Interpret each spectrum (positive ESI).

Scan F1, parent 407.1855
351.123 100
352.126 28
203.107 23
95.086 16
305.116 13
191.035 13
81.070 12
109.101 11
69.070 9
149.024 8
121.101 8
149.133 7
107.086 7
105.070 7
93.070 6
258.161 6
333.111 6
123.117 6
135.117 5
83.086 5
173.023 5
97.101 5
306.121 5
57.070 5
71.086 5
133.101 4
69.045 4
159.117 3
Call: Ion formula probably C25H27O5+. tR 5.3 min.
Peaks: m/z 57.070 C4H9+; m/z 69.070 C5H9+; m/z 71.086 C5H11+; m/z 81.070 C6H9+; m/z 83.086 C6H11+; m/z 93.070 C7H9+; m/z 95.086 C7H11+; m/z 97.101 C7H13+; m/z 105.070 C8H9+; m/z 107.086 C8H11+; m/z 109.101 C8H13+; m/z 121.101 C9H13+; m/z 123.117 C9H15+; m/z 133.101 C10H13+; m/z 135.117 C10H15+; m/z 149.024 C8H5O3+; m/z 149.133 C11H17+; m/z 191.035 C10H7O4+; m/z 203.107 C13H15O2+; m/z 305.116 C20H17O3+; m/z 333.111 C21H17O4+ (loss of C4H10O); m/z 351.123 C21H19O5+ (loss of C4H8)

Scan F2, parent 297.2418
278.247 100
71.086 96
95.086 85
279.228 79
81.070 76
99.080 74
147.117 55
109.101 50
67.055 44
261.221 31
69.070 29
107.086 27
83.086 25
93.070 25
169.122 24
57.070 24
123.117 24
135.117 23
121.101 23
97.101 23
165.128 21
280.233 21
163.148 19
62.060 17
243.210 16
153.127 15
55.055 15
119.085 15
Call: Ion formula C18H33O3+; adduct and structure open. tR 5.3 min.
Peaks: m/z 55.055 C4H7+; m/z 57.070 C4H9+; m/z 67.055 C5H7+; m/z 69.070 C5H9+; m/z 71.086 C5H11+; m/z 81.070 C6H9+; m/z 83.086 C6H11+; m/z 93.070 C7H9+; m/z 95.086 C7H11+; m/z 97.101 C7H13+; m/z 99.080 C6H11O+; m/z 107.086 C8H11+; m/z 109.101 C8H13+; m/z 119.085 C9H11+; m/z 121.101 C9H13+; m/z 123.117 C9H15+; m/z 135.117 C10H15+; m/z 147.117 C11H15+; m/z 153.127 C10H17O+; m/z 163.148 C12H19+; m/z 165.128 C11H17O+; m/z 169.122 C10H17O2+; m/z 243.210 C18H27+ (loss of 3 H2O); m/z 261.221 C18H29O+ (loss of 2 H2O)

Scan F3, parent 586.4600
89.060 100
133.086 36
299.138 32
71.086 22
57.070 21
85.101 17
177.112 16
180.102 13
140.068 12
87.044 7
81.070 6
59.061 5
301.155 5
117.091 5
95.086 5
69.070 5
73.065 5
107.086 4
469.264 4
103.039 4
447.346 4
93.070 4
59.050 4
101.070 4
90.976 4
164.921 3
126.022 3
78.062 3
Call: Fragments with one fitting formula: 89.060 C4H9O2+, 87.044 C4H7O2+, 85.101 C6H13+, 81.070 C6H9+, 71.086 C5H11+, 59.061 C2H7N2+, 57.070 C4H9+. tR 5.3 min.

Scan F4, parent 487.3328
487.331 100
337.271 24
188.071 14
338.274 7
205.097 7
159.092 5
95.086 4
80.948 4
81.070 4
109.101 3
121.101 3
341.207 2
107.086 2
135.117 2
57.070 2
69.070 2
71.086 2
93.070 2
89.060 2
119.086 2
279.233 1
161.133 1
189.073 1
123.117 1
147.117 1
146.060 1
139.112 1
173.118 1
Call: Fragments with one fitting formula: 161.133 C12H17+, 135.117 C10H15+, 121.101 C9H13+, 119.086 C9H11+, 109.101 C8H13+, 107.086 C8H11+, 95.086 C7H11+, 93.070 C7H9+, 89.060 C4H9O2+, 81.070 C6H9+, 71.086 C5H11+, 69.070 C5H9+, 57.070 C4H9+. tR 5.4 min.

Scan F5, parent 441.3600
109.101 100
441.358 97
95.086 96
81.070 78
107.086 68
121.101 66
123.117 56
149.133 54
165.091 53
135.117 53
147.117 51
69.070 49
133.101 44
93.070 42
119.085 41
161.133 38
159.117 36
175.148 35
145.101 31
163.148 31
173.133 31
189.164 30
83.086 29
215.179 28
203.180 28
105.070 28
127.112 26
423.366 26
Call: Fragments with one fitting formula: 173.133 C13H17+, 163.148 C12H19+, 161.133 C12H17+, 159.117 C12H15+, 149.133 C11H17+, 147.117 C11H15+, 145.101 C11H13+, 135.117 C10H15+, 133.101 C10H13+, 123.117 C9H15+, 121.101 C9H13+, 119.085 C9H11+, 109.101 C8H13+, 107.086 C8H11+, 105.070 C8H9+, 95.086 C7H11+, 93.070 C7H9+, 83.086 C6H11+, 81.070 C6H9+, 69.070 C5H9+. Candidate ion formulas, none certain: C26H49O5+ (score 0.33, explains 100%). tR 5.4 min.

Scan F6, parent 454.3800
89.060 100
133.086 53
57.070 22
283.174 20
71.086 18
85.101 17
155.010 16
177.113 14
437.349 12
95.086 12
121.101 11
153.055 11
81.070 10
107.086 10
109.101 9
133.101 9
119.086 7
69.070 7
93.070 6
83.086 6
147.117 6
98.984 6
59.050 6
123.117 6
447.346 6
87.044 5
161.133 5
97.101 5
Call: Fragments with one fitting formula: 161.133 C12H17+, 147.117 C11H15+, 123.117 C9H15+, 121.101 C9H13+, 119.086 C9H11+, 109.101 C8H13+, 107.086 C8H11+, 97.101 C7H13+, 95.086 C7H11+, 93.070 C7H9+, 89.060 C4H9O2+, 87.044 C4H7O2+, 85.101 C6H13+, 83.086 C6H11+, 81.070 C6H9+, 71.086 C5H11+, 69.070 C5H9+, 59.050 C3H7O+, 57.070 C4H9+. tR 5.4 min.

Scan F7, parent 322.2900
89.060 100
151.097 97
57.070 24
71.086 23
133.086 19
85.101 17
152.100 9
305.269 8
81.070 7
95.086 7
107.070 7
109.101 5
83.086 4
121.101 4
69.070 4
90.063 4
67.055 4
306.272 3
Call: Fragments with one fitting formula: 107.070 C4H11O3+, 95.086 C7H11+, 89.060 C4H9O2+, 85.101 C6H13+, 81.070 C6H9+, 71.086 C5H11+, 57.070 C4H9+. tR 5.4 min.

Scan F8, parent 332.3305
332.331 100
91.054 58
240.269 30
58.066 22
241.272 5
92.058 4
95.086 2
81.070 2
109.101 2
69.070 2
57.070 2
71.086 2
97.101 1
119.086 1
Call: Likely Benzyl-dimethyl-tetradecylammonium, CCCCCCCCCCCCCC[N+](C)(C)Cc1ccccc1 or a close isomer (C23H42N, [M]+). tR 5.4 min.
Ranked candidates for C23H42N [M]+: Benzyl-dimethyl-tetradecylammonium, CCCCCCCCCCCCCC[N+](C)(C)Cc1ccccc1 (0.81); not listed (0.19)
Peaks: m/z 58.066 C3H8N+; m/z 91.054 C7H7+; m/z 240.269 C16H34N+ (loss of C7H8); m/z 332.331 C23H42N+ precursor

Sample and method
Sample origin: Mus musculus
MS platform: Q Exactive
Preparation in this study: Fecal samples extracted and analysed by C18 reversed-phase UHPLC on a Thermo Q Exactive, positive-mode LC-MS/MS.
Sample metadata: method: C18 RP UHPLC, Q Exactive, positive mode; latitude and longitude as deposited: 42.06 N, 87.67 W; treatment: control (no sleep disruption); strain: C57BL/6N; time: day 4 of sleep disruption; material: feces; medium: high-fat diet
Study: ONR MouseStudy
Keywords: Sleep Disruption
